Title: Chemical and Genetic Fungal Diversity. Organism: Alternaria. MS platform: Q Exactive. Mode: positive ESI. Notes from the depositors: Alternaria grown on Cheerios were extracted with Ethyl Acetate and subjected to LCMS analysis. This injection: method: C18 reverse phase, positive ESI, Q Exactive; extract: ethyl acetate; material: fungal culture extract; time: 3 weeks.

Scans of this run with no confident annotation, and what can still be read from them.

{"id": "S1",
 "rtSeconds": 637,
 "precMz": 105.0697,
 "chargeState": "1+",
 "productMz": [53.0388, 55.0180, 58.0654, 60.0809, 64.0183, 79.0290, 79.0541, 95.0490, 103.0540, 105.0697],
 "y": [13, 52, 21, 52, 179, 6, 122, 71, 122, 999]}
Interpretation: The ion is C8H9+.

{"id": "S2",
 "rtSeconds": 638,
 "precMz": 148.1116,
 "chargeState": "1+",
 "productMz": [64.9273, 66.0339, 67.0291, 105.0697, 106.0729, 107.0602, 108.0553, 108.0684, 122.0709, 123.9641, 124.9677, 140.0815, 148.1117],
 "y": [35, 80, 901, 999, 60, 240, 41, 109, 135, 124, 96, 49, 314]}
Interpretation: Ion formula probably C10H14N+. May be an in-source fragment.

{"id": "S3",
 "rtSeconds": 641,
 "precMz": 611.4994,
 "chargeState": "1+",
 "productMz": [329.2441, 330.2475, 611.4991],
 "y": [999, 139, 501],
 "annotation": ["C20H34NaO2+", "", "precursor"]}
Interpretation: Ion formula probably C38H68NaO4+.
